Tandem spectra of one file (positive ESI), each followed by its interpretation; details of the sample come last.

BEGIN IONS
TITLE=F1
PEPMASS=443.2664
233.1251 999
274.1512 193 C13H21N3NaO2+
235.1053 154
251.1358 136 C11H20N2NaO3+
234.1285 126
211.1435 111
120.0786 56 C6H11NNa+
70.0649 45 C4H8N+
212.1478 31
188.0682 30
183.0897 29
243.1104 29
252.1336 29
232.0563 23
283.0753 23
160.0762 22
301.0826 22
425.1058 21
END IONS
Ion formula C22H36N4NaO4+; adduct and structure open. This scan alone may not settle the call. Estimated probability 0.91. tR 2.3 min.

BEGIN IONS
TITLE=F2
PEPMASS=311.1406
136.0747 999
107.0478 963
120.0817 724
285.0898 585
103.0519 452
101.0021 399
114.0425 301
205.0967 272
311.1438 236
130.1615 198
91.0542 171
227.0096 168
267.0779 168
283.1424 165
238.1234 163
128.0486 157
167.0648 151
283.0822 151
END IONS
Tentative composition C18H19N2O3+. tR 2.4 min.

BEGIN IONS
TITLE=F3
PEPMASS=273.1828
128.1070 999 C7H14NO+
211.1441 572 C11H19N2O2+ (loss of C2H6O2)
212.1462 523
86.0960 519 C5H12N+
233.1254 505
114.0939 263
72.0797 222 C4H10N+
115.0543 128 C9H7+
118.0860 128 C5H12NO2+
213.1595 126 C11H21N2O2+ (loss of C2H4O2)
72.0446 123 C3H6NO+
70.0650 114 C4H8N+
141.0544 114 C7H9O3+
156.1014 112 C8H14NO2+
144.0520 103
273.1831 101 C13H25N2O4+ precursor
229.0600 91
154.0680 89
END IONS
Likely formula C13H24N2O4 ([M+H]+, ion C13H25N2O4+). Estimated probability 0.78. tR 2.4 min.
Ranked candidates for C13H24N2O4 [M+H]+: 2-(6-acetamidohexanoylamino)pentanoic acid, CCCC(NC(=O)CCCCCNC(C)=O)C(=O)O 0.11 | 2-(6-acetamidohexanoylamino)-3-methylbutanoic acid, CC(=O)NCCCCCC(=O)NC(C(=O)O)C(C)C 0.10 | CC(=O)NC(CC(C)C)C(=O)NC(C(=O)O)C(C)C 0.06 | other 0.73

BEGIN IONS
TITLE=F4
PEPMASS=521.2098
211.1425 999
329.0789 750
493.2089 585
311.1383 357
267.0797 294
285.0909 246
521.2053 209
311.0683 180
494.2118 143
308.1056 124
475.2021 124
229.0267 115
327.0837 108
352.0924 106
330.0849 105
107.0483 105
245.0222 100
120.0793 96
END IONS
Precursor loses CO to 493.2089. Formula: undetermined. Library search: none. tR 2.5 min.

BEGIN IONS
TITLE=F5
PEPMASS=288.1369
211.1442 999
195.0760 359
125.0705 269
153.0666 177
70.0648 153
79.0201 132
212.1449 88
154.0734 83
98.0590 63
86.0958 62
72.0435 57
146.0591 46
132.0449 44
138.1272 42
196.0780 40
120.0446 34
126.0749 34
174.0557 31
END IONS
By mass alone: 86.0958 C5H12N+, 72.0435 C3H6NO+, 70.0648 C4H8N+. Formula: undetermined. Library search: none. tR 2.6 min.

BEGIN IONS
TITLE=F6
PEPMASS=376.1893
120.0809 999 C8H10N+
183.1126 247 C9H15N2O2+
231.1126 221 C13H15N2O2+
217.1328 215 C13H17N2O+
245.1263 198 C14H17N2O2+
166.0850 192 C9H12NO2+
84.0434 170 C4H6NO+
211.1444 165 C11H19N2O2+
121.0841 141
331.1175 138
118.0872 136
279.1693 133 C15H23N2O3+ (loss of C4H3NO2)
213.1579 126 C11H21N2O2+
185.1649 123 C10H21N2O+
116.0711 108 C5H10NO2+
155.1180 100 C8H15N2O+
186.0887 100
233.1679 100
END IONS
Tentative composition C19H26N3O5+. Estimated probability 0.63. tR 2.6 min.

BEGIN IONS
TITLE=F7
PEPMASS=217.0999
130.0651 999 C9H8N+ (loss of C3H5NO2)
118.0648 829 C8H8N+ (loss of C4H5NO2)
158.0572 326
100.0391 296 C4H6NO2+
157.0749 255 C10H9N2+ (loss of C2H4O2)
105.0470 241
175.0879 235
155.0703 186
171.0933 159
120.0790 153
133.9249 110
184.1508 110
92.0502 104 C6H6N+
96.9380 104
78.0427 101
131.0456 101
142.0511 96
174.0594 96
END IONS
Likely formula C12H12N2O2 ([M+H]+, ion C12H13N2O2+). Estimated probability 0.82. tR 2.7 min.
Ranked candidates for C12H12N2O2 [M+H]+: N-Acetyl-beta-oxotryptamine, CC(=O)NCC(=O)c1c[nH]c2ccccc12 0.14 | other 0.86

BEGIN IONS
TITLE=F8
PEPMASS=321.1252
130.0645 999 C9H8N+
148.0386 786 C8H6NO2+
158.0605 765 C10H8NO+
321.1221 466 C19H17N2O3+ precursor
156.0795 438 C11H10N+
159.0640 212
245.1274 182
120.0433 160 C7H6NO+
120.0818 145
303.1163 117
143.0726 107 C10H9N+•
275.1165 86 C18H15N2O+ (loss of CH2O2)
131.0694 72
103.0543 68 C8H7+
105.0435 64 C6H5N2+
92.0496 53 C6H6N+
128.0496 45 C9H6N+
306.1006 38
END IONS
Likely formula C19H16N2O3 ([M+H]+, ion C19H17N2O3+). Estimated probability 0.73. tR 2.7 min.

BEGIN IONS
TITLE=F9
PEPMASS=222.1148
120.0809 999 C8H10N+
103.0553 316
166.0880 280
165.0560 239
91.0539 210 C7H7+
121.0846 132
105.0477 114
107.0130 112
77.0375 109 C6H5+
57.0691 98 C4H9+
113.9607 87
97.9704 78
131.9717 77
115.0534 70 C9H7+
134.0861 70
104.0599 68
155.9702 68
175.0740 68 C11H11O2+ (loss of CH5NO)
END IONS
Likely formula C12H15NO3 ([M+H]+, ion C12H16NO3+). Estimated probability 0.84. tR 2.8 min.
Ranked candidates for C12H15NO3 [M+H]+: 3-phenyl-2-(propanoylamino)propanoic acid, CCC(=O)NC(Cc1ccccc1)C(=O)O 0.15 | other 0.85

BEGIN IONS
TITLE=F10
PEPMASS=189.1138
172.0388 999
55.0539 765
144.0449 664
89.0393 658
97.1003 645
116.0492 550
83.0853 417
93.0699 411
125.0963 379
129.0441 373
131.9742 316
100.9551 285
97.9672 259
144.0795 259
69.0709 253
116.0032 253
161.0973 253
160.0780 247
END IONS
Likely formula C9H16O4 ([M+H]+, ion C9H17O4+). Some main peaks are unassigned, so the spectrum may be mixed. tR 2.9 min.

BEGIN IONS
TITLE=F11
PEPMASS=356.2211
132.1011 999 C6H14NO2+
86.0972 962 C5H12N+
197.1277 688 C10H17N2O2+
84.0441 282 C4H6NO+
198.1304 200
338.1495 175
133.1080 136
332.0995 116
238.1509 94
225.1178 89
245.1879 88
229.1551 86 C11H21N2O3+
199.1798 80 C11H23N2O+
310.1519 80
271.0905 74
313.0847 70
200.0927 67
240.1055 67
END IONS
Tentative composition C17H30N3O5+. Estimated probability 0.88. tR 3.0 min.

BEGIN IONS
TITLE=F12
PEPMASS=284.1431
245.1286 999 C14H17N2O2+ (loss of C2HN)
120.0810 752 C8H10N+
130.0649 500 C9H8N+
98.0592 484 C5H8NO+
103.0542 209 C8H7+
91.0533 80 C7H7+
70.0638 68 C4H8N+
185.0687 65
153.0628 61
207.1497 59
217.1319 57 C13H17N2O+ (loss of C3HNO)
268.1074 36
246.1370 33
247.1265 29
93.0695 29
131.0690 28
84.0805 28
230.1757 24
END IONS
Likely cyclo(L-Trp-L-Pro), O=C1NC(Cc2c[nH]c3ccccc23)C(=O)N2CCCC12 or a close isomer (C16H17N3O2, [M+H]+). Estimated probability 0.76. tR 3.1 min.
Ranked candidates for C16H17N3O2 [M+H]+: cyclo(L-Trp-L-Pro), O=C1NC(Cc2c[nH]c3ccccc23)C(=O)N2CCCC12 0.76 | CC=C1C(=O)NC(Cc2c[nH]c3ccccc23)C(=O)N1C 0.04 | other 0.20

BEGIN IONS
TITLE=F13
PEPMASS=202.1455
86.0961 999 C5H12N+
132.1013 612 C6H14NO2+ (loss of C4H6O)
71.0493 209 C4H7O+
133.1056 105
105.0442 71
169.0544 71
87.0999 70
91.0527 68
115.9799 61
159.9424 51
160.0520 49
119.0686 40
157.0019 40
117.0628 38
200.0782 38
155.0361 37
95.0857 36
128.1094 36
END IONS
Likely formula C10H19NO3 ([M+H]+, ion C10H20NO3+). Estimated probability 0.84. tR 3.1 min.
Ranked candidates for C10H19NO3 [M+H]+: C4:0 N-Acyl Leucine, CCCC(=O)NC(CC(C)C)C(=O)O 0.43 | 2-(butanoylamino)hexanoic acid, CCCCC(NC(=O)CCC)C(=O)O 0.05 | other 0.52

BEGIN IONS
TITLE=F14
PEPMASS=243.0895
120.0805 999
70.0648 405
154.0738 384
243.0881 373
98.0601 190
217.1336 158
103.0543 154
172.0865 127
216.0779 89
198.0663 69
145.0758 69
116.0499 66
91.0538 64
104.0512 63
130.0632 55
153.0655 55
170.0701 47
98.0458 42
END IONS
Likely formula C12H10N4O2 ([M+H]+, ion C12H11N4O2+). tR 3.2 min.

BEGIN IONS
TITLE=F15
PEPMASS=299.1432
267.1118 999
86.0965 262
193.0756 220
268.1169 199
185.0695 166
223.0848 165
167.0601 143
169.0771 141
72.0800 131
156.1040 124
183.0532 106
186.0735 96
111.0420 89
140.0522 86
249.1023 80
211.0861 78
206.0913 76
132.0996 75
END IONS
By mass alone: 86.0965 C5H12N+, 72.0800 C4H10N+. Formula: undetermined. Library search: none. tR 3.3 min.

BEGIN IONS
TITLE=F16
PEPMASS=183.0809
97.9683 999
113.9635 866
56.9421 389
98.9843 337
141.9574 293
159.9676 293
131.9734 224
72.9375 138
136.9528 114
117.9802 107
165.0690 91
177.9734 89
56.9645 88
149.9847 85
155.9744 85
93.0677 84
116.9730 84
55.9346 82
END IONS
Tentative composition C13H11O+. This spectrum alone may not be enough to confirm it. Some main peaks are unassigned, so the spectrum may be mixed. tR 3.6 min.

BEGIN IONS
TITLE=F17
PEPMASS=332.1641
211.1076 999 C10H15N2O3+
169.0974 404 C8H13N2O2+
146.0593 391 C9H8NO+
141.1018 315 C7H13N2O+
113.1092 239
85.0386 217 C3H5N2O+
212.1078 168
86.0959 165 C5H12N+
174.0553 126 C10H8NO2+
120.0456 109
118.0650 108 C8H8N+
130.0652 108 C9H8N+
94.0639 105 C6H8N+
314.1530 101
132.0422 99
158.0590 98 C10H8NO+
114.1110 94
170.1021 93
END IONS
Tentative composition C17H22N3O4+. Estimated probability 0.70. tR 3.6 min.

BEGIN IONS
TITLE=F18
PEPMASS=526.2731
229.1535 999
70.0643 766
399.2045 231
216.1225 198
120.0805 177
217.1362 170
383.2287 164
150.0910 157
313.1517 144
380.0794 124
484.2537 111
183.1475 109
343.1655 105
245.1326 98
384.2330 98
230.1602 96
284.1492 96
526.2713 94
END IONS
Precursor loses C2H2O to 484.2537. By mass alone: 120.0805 C8H10N+, 70.0643 C4H8N+. Formula: undetermined. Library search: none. tR 3.7 min.

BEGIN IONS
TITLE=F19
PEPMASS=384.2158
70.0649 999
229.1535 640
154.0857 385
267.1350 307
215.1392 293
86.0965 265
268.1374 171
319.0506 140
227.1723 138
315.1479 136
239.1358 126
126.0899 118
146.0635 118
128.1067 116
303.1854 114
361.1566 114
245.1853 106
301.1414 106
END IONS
By mass alone: 86.0965 C5H12N+, 70.0649 C4H8N+. Formula: undetermined. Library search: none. tR 3.8 min.

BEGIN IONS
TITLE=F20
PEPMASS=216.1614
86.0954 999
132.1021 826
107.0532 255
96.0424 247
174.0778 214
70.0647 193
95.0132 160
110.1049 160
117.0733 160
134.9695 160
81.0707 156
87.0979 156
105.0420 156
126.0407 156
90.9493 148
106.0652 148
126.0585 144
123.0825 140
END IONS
Likely formula C11H21NO3 ([M+H]+, ion C11H22NO3+). Some main peaks are unassigned, so the spectrum may be mixed. tR 3.8 min.

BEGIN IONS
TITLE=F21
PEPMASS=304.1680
211.1086 999 C13H13N3+•
141.1024 774 C7H13N2O+
169.0969 611 C8H13N2O2+
113.1064 460 C6H13N2+
113.0340 437 C4H5N2O2+
227.1732 297
146.0597 230 C9H8NO+
174.0525 215
86.0952 210 C5H12N+
120.0452 191
118.0623 169
132.0441 168 C8H6NO+
85.0396 166 C3H5N2O+
142.1036 136
122.0844 131 C7H10N2+•
212.1088 123
120.0822 118
149.0229 118 C8H5O3+
END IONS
Likely formula C16H21N3O3 ([M+H]+, ion C16H22N3O3+). This scan alone may not settle the call. Estimated probability 0.92. tR 3.9 min.
Ranked candidates for C16H21N3O3 [M+H]+: CC(C)CC1NC(=O)C(CC(=O)Nc2ccccc2)NC1=O (in silico) 0.15 | other 0.85

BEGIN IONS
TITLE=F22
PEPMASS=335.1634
120.0805 999 C8H10N+
166.0866 740 C9H12NO2+
142.0858 238 C7H12NO2+
72.0806 189 C4H10N+
103.0536 148 C8H7+
333.1583 103
118.0451 77
94.0722 76
139.1157 74
57.0578 73
66.0415 73
167.0862 71
169.0697 65
163.0489 64 C8H7N2O2+
129.0646 62 C5H9N2O2+
195.9784 61
146.0635 56
319.1661 56
END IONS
Tentative composition C17H23N2O5+. Estimated probability 0.63. tR 3.9 min.

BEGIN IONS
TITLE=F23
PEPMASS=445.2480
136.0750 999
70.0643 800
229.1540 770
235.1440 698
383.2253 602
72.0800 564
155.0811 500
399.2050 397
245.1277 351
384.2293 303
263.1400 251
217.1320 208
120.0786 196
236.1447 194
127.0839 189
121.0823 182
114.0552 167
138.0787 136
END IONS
By mass alone: 114.0552 C5H8NO2+, 72.0800 C4H10N+, 70.0643 C4H8N+. Formula candidates: C23H33N4O5+ 0.08. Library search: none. tR 3.9 min.

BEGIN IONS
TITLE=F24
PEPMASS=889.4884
889.4799 999 C46H65N8O10+ precursor
383.2273 673
229.1539 113 C11H21N2O3+
627.3479 102
217.1346 99
263.1348 85
286.1794 85 C18H24NO2+
360.1920 84
384.2273 84 C22H30N3O3+
628.3547 65
261.1203 53
70.0689 49
337.2286 44
287.1828 42
235.1438 40 C13H19N2O2+
790.4130 40 C41H56N7O9+ (loss of C5H9NO)
530.3000 37
361.1951 34
END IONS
[M+H]+ of C46H64N8O10; a weak lead is CCC(C)C(NC(=O)C1CCCN1C(=O)CNC(=O)C1CCCN1C(=O)C(Cc1ccccc1)NC(=O)C1CCCN1C(=O)C(Cc1ccc(O)cc1)NC(=O)C(N)C(C)C)C(=O)O or something close to it. Estimated probability 0.51. tR 4.0 min.
Ranked candidates for C46H64N8O10 [M+H]+: CCC(C)C(NC(=O)C1CCCN1C(=O)CNC(=O)C1CCCN1C(=O)C(Cc1ccccc1)NC(=O)C1CCCN1C(=O)C(Cc1ccc(O)cc1)NC(=O)C(N)C(C)C)C(=O)O 0.38 | other 0.62

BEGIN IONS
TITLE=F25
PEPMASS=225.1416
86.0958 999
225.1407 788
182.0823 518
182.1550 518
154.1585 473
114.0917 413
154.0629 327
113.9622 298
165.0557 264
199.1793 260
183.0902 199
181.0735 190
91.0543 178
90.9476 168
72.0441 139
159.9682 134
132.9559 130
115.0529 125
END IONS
By mass alone: 91.0543 C7H7+, 86.0958 C5H12N+. Formula: undetermined. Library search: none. tR 4.0 min.

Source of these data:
MS platform: Xevo G2 Q-Tof
Study design: Saprobic Stachybotrys fungi isolated from semi-arid regions of Brazil were cultured with different additives, likely to induce spirolactam/spirolactone metabolites. Each treatment has a matching blank (medium) sample.
Treatment: alanine
Run type: medium control
Study: Stachybotrys at
